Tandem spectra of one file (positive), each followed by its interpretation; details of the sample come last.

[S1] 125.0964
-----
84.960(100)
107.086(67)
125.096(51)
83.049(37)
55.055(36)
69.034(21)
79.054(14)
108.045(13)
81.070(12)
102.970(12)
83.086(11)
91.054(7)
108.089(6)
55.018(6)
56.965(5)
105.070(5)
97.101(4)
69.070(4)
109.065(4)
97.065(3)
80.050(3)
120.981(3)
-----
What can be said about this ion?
Ion C8H13O+, likely [M+H]+ of C8H12O; structure open. Estimated probability 0.76. RT 1.0 min.
Candidates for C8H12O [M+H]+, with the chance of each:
- 4% 3,5-Dimethyl-2-cyclohexen-1-one, CC1=CC(=O)CC(C)C1
- 4% 3,4-dimethylcyclohex-2-en-1-one, CC1=CC(=O)CCC1C
- 4% 2,5-dimethylcyclohex-2-en-1-one, CC1=CCC(C)CC1=O
- 88% something else
Peaks:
- 125.096 C8H13O+ precursor
- 107.086 C8H11+ loss of H2O
- 97.101 C7H13+ loss of CO
- 91.054 C7H7+ loss of CH6O
- 83.086 C6H11+ loss of C2H2O
- 83.049 C5H7O+ loss of C3H6
- 81.070 C6H9+ loss of C2H4O
- 79.054 C6H7+ loss of C2H6O
- 69.034 C4H5O+ loss of C4H8
- 55.055 C4H7+ loss of C4H6O
- 55.018 C3H3O+ loss of C5H10

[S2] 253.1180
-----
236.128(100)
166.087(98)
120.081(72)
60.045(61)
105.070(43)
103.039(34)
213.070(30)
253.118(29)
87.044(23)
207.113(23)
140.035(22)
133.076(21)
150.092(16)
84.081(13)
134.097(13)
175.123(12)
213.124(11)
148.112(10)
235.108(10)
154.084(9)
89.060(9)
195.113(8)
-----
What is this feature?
The ion is C12H17N2O4+. Likely class: Carboxylic acids and derivatives. Estimated probability 1.00. RT 0.9 min.
Peaks:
- 253.118 C12H17N2O4+ precursor
- 235.108 C12H15N2O3+ loss of H2O
- 207.113 C11H15N2O2+ loss of CH2O2
- 195.113 C10H15N2O2+ loss of C2H2O2
- 175.123 C11H15N2+ loss of CH2O4
- 166.087 C9H12NO2+ loss of C3H5NO2
- 150.092 C9H12NO+
- 148.112 C10H14N+
- 140.035 C6H6NO3+
- 134.097 C9H12N+
- 133.076 C8H9N2+
- 120.081 C8H10N+
- 105.070 C8H9+
- 103.039 C4H7O3+
- 89.060 C4H9O2+
- 87.044 C4H7O2+
- 84.081 C5H10N+
- 60.045 C2H6NO+

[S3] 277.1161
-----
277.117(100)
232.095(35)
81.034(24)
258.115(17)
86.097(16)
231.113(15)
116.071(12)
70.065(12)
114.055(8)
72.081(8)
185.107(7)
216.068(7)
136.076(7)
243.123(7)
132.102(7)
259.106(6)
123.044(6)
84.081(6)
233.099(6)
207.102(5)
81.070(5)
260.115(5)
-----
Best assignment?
Ion C12H18N2NaO4+, likely [M+Na]+ of C12H18N2O4; structure open. This scan alone may not settle the call. Estimated probability 0.81. RT 0.9 min.
Peaks:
- 277.117 C12H18N2NaO4+ precursor
- 259.106 C12H16N2NaO3+ loss of H2O
- 232.095 C11H15NNaO3+ loss of CH3NO
- 207.102 C12H15O3+ loss of H3N2NaO
- 185.107 C12H13N2+ loss of H5NaO4
- 136.076 C8H10NO+
- 132.102 C6H14NO2+
- 123.044 C7H7O2+
- 116.071 C5H10NO2+
- 114.055 C5H8NO2+
- 86.097 C5H12N+
- 84.081 C5H10N+
- 81.070 C6H9+
- 81.034 C5H5O+
- 72.081 C4H10N+
- 70.065 C4H8N+

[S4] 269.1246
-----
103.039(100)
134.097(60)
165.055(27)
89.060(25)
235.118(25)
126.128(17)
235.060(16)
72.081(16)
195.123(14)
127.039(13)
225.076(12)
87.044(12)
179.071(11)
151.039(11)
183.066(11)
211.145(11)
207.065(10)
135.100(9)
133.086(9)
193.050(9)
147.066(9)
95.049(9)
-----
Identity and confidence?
Mass differences fit C2H2O3 to 195.123. Small ions: 147.066 C6H11O4+, 134.097 C9H12N+, 133.086 C6H13O3+, 126.128 C8H16N+, 103.039 C4H7O3+, 95.049 C6H7O+, 89.060 C4H9O2+, 87.044 C4H7O2+, 72.081 C4H10N+. Ranked ion formulas (unconfirmed): C11H17N4O4+ (score 0.34, explains 77%). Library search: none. RT 0.9 min.

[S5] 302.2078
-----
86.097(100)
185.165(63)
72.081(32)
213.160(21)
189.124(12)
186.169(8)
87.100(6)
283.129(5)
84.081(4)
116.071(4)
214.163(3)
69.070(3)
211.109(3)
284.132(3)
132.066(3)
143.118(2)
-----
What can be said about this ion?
[M+H]+ of C14H27N3O4; a weak lead is Ile-Val-Ala, CCC(C)C(N)C(=O)NC(C(=O)NC(C)C(=O)O)C(C)C or something close to it. Estimated probability 0.51. RT 0.8 min.
Candidates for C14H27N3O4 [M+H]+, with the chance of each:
- 24% Ile-Val-Ala, CCC(C)C(N)C(=O)NC(C(=O)NC(C)C(=O)O)C(C)C
- 4% Val-Ile-Ala, CCC(C)C(NC(=O)C(N)C(C)C)C(=O)NC(C)C(=O)O
- 3% Leu-Val-Ala, CC(C)CC(N)C(=O)NC(C(=O)NC(C)C(=O)O)C(C)C
- 69% something else
Peaks:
- 213.160 C11H21N2O2+ loss of C3H7NO2
- 189.124 C8H17N2O3+
- 185.165 C10H21N2O+
- 86.097 C5H12N+
- 84.081 C5H10N+
- 72.081 C4H10N+

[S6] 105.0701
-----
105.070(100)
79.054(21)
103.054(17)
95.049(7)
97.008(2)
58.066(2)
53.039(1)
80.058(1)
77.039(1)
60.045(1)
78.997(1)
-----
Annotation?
The ion is C8H9+. RT 0.8 min.

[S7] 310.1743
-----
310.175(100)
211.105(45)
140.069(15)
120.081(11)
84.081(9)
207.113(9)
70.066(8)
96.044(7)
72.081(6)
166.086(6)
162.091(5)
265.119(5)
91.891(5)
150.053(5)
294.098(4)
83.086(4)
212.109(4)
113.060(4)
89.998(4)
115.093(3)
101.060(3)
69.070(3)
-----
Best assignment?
[M+Na]+ of C13H25N3O4; a weak lead is Ala-Val-Val, CC(N)C(=O)NC(C(=O)NC(C(=O)O)C(C)C)C(C)C or something close to it. Another ion of the same compound would help confirm this. Estimated probability 0.57. RT 1.0 min.
Peaks:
- 310.175 C13H25N3NaO4+ precursor
- 211.105 C8H16N2NaO3+ loss of C5H9NO
- 207.113 C11H15N2O2+
- 166.086 C9H12NO2+
- 162.091 C10H12NO+
- 150.053 C6H9NNaO2+
- 140.069 C5H11NNaO2+
- 120.081 C8H10N+
- 113.060 C6H9O2+
- 101.060 C5H9O2+
- 96.044 C5H6NO+
- 84.081 C5H10N+
- 83.086 C6H11+
- 72.081 C4H10N+
- 70.066 C4H8N+
- 69.070 C5H9+

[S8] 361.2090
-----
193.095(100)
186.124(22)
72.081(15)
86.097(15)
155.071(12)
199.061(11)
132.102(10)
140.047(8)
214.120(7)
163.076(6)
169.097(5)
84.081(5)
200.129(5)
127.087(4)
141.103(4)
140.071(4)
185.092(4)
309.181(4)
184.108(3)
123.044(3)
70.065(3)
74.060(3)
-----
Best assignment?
Ranked ion formulas (unconfirmed): C15H29N4O6+ (score 0.73, explains 97%). If right, neutral C15H28N4O6, [M+H]+. If C15H29N4O6+: peaks explained: 214.120 C9H16N3O3+, 200.129 C10H18NO3+, 199.061 C9H11O5+, 186.124 C8H16N3O2+, 169.097 C8H13N2O2+, 163.076 C10H11O2+, 155.071 C8H11O3+, 141.103 C7H13N2O+, 132.102 C6H14NO2+, 127.087 C6H11N2O+, 86.097 C5H12N+, 84.081 C5H10N+, 72.081 C4H10N+. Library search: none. RT 1.0 min.

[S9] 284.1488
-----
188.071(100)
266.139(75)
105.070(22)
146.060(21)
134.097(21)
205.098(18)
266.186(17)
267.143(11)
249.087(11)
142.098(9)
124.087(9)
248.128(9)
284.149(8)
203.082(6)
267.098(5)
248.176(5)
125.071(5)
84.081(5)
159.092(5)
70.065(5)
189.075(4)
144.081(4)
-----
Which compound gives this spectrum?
Ion C14H22NO5+, likely [M+H]+ of C14H21NO5; structure open. Estimated probability 0.83. RT 0.8 min.
Peaks:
- 284.149 C14H22NO5+ precursor
- 266.139 C14H20NO4+ loss of H2O
- 248.128 C14H18NO3+ loss of 2 H2O
- 188.071 C11H10NO2+ loss of C3H12O3
- 146.060 C9H8NO+
- 134.097 C9H12N+
- 105.070 C8H9+
- 84.081 C5H10N+
- 70.065 C4H8N+

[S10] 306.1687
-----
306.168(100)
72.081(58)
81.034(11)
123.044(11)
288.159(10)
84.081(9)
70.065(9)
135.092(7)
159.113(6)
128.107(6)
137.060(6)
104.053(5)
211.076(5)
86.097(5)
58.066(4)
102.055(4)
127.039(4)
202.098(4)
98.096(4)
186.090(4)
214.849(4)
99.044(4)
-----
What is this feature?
Mass differences fit H2O to 288.159. Small ions: 159.113 C7H15N2O2+, 137.060 C8H9O2+, 135.092 C8H11N2+, 128.107 C7H14NO+, 127.039 C6H7O3+, 123.044 C7H7O2+, 102.055 C4H8NO2+, 98.096 C6H12N+, 86.097 C5H12N+, 84.081 C5H10N+, 81.034 C5H5O+, 72.081 C4H10N+, 70.065 C4H8N+, 58.066 C3H8N+. No formula scored well. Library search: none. RT 1.0 min.

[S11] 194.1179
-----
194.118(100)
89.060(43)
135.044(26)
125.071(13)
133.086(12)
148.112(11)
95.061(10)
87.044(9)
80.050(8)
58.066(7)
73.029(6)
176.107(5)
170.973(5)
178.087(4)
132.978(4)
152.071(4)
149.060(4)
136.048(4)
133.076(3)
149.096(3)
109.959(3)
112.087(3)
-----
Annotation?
Ion C11H16NO2+, likely [M+H]+ of C11H15NO2; structure open. Estimated probability 0.83. RT 0.8 min.
Candidates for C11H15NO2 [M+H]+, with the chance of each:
- 21% 4-[2-(methylamino)propyl]benzoic acid, CNC(C)Cc1ccc(C(=O)O)cc1
- 79% something else
Peaks:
- 194.118 C11H16NO2+ precursor
- 178.087 C10H12NO2+ loss of CH4
- 176.107 C11H14NO+ loss of H2O
- 152.071 C8H10NO2+ loss of C3H6
- 149.096 C10H13O+ loss of CH3NO
- 149.060 C9H9O2+ loss of C2H7N
- 148.112 C10H14N+ loss of CH2O2
- 135.044 C8H7O2+ loss of C3H9N
- 87.044 C4H7O2+
- 80.050 C5H6N+
- 73.029 C3H5O2+
- 58.066 C3H8N+

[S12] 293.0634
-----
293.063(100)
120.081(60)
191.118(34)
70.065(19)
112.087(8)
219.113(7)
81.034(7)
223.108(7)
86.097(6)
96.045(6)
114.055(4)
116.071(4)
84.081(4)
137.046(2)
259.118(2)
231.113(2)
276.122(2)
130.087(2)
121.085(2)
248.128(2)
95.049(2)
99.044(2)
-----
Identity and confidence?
Small ions: 116.071 C5H10NO2+, 114.055 C5H8NO2+, 112.087 C5H10N3+, 96.045 C5H6NO+, 86.097 C5H12N+, 84.081 C5H10N+, 81.034 C5H5O+, 70.065 C4H8N+. No formula scored well. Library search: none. RT 1.0 min.

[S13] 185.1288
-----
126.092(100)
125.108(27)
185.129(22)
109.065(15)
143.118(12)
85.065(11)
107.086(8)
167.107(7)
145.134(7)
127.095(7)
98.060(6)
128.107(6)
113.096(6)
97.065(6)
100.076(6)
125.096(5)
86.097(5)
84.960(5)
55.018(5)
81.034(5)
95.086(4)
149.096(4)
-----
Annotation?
Ion C9H17N2O2+, likely [M+H]+ of C9H16N2O2; structure open. Estimated probability 0.89. RT 0.8 min.
Candidates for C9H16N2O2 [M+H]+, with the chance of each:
- 27% N-[3-(2-oxopyrrolidin-1-yl)propyl]acetamide, CC(=O)NCCCN1CCCC1=O
- 4% N-(4-acetamidobutyl)prop-2-enamide, C=CC(=O)NCCCCNC(C)=O (in silico)
- 69% something else
Peaks:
- 185.129 C9H17N2O2+ precursor
- 143.118 C7H15N2O+ loss of C2H2O
- 128.107 C7H14NO+ loss of C2H3NO
- 126.092 C7H12NO+ loss of C2H5NO
- 125.108 C7H13N2+ loss of C2H4O2
- 125.096 C8H13O+ loss of CH4N2O
- 113.096 C7H13O+ loss of C2H4N2O
- 109.065 C7H9O+ loss of C2H8N2O
- 107.086 C8H11+ loss of CH6N2O2
- 100.076 C5H10NO+ loss of C4H7NO
- 98.060 C5H8NO+ loss of C4H9NO
- 97.065 C6H9O+ loss of C3H8N2O
- 95.086 C7H11+ loss of C2H6N2O2
- 86.097 C5H12N+ loss of C4H5NO2
- 85.065 C5H9O+
- 81.034 C5H5O+
- 55.018 C3H3O+

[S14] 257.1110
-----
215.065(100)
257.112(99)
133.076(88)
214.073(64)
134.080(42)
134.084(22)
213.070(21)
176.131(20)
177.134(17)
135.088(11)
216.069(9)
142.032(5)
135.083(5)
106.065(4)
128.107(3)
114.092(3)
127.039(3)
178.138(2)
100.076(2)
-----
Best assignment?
The ion is C9H18N2NaO5+. Another ion of the same compound would help confirm this. RT 0.7 min.

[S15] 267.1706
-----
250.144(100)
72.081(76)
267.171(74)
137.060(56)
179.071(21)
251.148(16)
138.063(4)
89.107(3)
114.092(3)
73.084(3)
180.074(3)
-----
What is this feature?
Likely COc1cc(CCC(=O)NCCCCN)ccc1O (C14H22N2O3, [M+H]+). Likely class: Phenols. Estimated probability 0.77. RT 1.0 min.
Candidates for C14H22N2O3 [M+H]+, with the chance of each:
- 77% COc1cc(CCC(=O)NCCCCN)ccc1O
- 23% something else
Peaks:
- 267.171 C14H23N2O3+ precursor
- 250.144 C14H20NO3+ loss of NH3
- 179.071 C10H11O3+ from *C(=O)CCc1ccc(O)c(OC)c1
- 137.060 C8H9O2+ from *Cc1ccc(O)c(OC)c1
- 72.081 C4H10N+ from *CCCCN

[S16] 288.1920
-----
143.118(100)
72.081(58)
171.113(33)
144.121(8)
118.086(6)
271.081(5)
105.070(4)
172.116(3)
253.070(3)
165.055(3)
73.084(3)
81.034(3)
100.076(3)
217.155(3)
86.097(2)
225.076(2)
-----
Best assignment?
[M+H]+ of C13H25N3O4; a weak lead is Ala-Val-Val, CC(N)C(=O)NC(C(=O)NC(C(=O)O)C(C)C)C(C)C or something close to it. Estimated probability 0.63. RT 1.0 min.
Candidates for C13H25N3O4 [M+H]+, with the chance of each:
- 63% Ala-Val-Val, CC(N)C(=O)NC(C(=O)NC(C(=O)O)C(C)C)C(C)C
- 37% something else
Peaks:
- 171.113 C8H15N2O2+
- 143.118 C7H15N2O+
- 118.086 C5H12NO2+
- 105.070 C8H9+
- 72.081 C4H10N+

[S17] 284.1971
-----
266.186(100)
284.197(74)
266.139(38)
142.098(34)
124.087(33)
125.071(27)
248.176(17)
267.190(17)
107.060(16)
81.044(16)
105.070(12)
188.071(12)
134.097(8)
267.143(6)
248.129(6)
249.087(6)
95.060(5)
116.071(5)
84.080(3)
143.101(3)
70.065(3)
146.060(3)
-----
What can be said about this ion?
Ion C14H26N3O3+, likely [M+H]+ of C14H25N3O3; structure open. Estimated probability 0.76. RT 0.8 min.
Peaks:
- 284.197 C14H26N3O3+ precursor
- 266.186 C14H24N3O2+ loss of H2O
- 248.176 C14H22N3O+ loss of 2 H2O
- 142.098 C6H12N3O+
- 134.097 C9H12N+
- 125.071 C6H9N2O+
- 124.087 C6H10N3+
- 116.071 C5H10NO2+
- 107.060 C6H7N2+
- 105.070 C8H9+
- 95.060 C5H7N2+
- 81.044 C4H5N2+

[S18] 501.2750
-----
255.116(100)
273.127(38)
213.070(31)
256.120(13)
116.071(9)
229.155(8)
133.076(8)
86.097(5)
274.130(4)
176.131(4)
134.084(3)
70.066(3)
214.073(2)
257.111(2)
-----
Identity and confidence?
Small ions: 133.076 C8H9N2+, 116.071 C5H10NO2+, 86.097 C5H12N+. No formula scored well. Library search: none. RT 0.8 min.

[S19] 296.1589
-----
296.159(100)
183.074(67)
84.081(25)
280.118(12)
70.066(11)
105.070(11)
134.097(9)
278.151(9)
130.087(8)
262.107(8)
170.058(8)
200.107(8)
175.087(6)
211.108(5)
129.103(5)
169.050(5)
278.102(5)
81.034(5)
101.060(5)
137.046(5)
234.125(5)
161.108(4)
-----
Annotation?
Ion formula probably C12H23N3NaO4+. Another ion of the same compound would help confirm this. Estimated probability 0.74. RT 0.9 min.
Peaks:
- 296.159 C12H23N3NaO4+ precursor
- 211.108 C10H15N2O3+ loss of C2H8NNaO
- 183.074 C6H12N2NaO3+
- 175.087 C10H11N2O+
- 169.050 C8H9O4+
- 161.108 C10H13N2+
- 134.097 C9H12N+
- 130.087 C6H12NO2+
- 129.103 C6H13N2O+
- 105.070 C8H9+
- 101.060 C5H9O2+
- 84.081 C5H10N+
- 81.034 C5H5O+
- 70.066 C4H8N+

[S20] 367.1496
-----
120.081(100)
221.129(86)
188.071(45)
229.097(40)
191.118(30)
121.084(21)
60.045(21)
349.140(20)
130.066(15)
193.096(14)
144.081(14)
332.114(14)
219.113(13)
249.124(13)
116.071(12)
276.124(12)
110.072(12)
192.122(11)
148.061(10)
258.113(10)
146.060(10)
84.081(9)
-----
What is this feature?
[M+H]+ of C17H22N2O7; best candidate, uncertain: 1-beta-D-Glucopyranosyl-L-tryptophan, NC(Cc1cn(C2OC(CO)C(O)C(O)C2O)c2ccccc12)C(=O)O. This scan alone may not settle the call. Estimated probability 0.54. RT 1.0 min.
Candidates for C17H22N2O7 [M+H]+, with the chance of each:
- 54% 1-beta-D-Glucopyranosyl-L-tryptophan, NC(Cc1cn(C2OC(CO)C(O)C(O)C2O)c2ccccc12)C(=O)O
- 7% Tryptophan 2-C-mannoside, NC(Cc1c(C2OC(CO)C(O)C(O)C2O)[nH]c2ccccc12)C(=O)O
- 39% something else
Peaks:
- 349.140 C17H21N2O6+ loss of H2O
- 332.114 C17H18NO6+ loss of H2O + NH3
- 276.124 C15H18NO4+ loss of C2H5NO3
- 258.113 C15H16NO3+
- 249.124 C13H17N2O3+
- 229.097 C13H13N2O2+
- 221.129 C12H17N2O2+
- 219.113 C12H15N2O2+
- 191.118 C11H15N2O+
- 188.071 C11H10NO2+
- 148.061 C5H10NO4+
- 146.060 C9H8NO+
- 144.081 C10H10N+
- 130.066 C9H8N+
- 120.081 C8H10N+
- 116.071 C5H10NO2+
- 84.081 C5H10N+
- 60.045 C2H6NO+

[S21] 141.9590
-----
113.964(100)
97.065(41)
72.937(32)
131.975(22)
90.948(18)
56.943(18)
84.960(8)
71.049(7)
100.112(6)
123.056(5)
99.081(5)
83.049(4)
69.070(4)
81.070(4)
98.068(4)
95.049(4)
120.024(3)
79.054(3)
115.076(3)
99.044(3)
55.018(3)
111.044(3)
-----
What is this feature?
Likely iron adduct ion: FeC3H4NO2+. Estimated probability 0.97. RT 0.8 min.

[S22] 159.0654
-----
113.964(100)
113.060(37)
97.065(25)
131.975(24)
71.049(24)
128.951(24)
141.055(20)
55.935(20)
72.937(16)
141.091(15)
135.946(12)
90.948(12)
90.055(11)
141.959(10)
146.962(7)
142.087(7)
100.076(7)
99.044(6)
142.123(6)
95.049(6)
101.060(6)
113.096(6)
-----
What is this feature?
Ion C7H11O4+, likely [M+H]+ of C7H10O4; structure open. Some main peaks are unassigned, so the spectrum may be mixed. RT 0.8 min.

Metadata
Sample origin: Homo sapiens
Acquired on: Q Exactive
Study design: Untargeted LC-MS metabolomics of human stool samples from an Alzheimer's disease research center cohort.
Sample: material: stool
Data set: U19 Stanford ADRC Samples
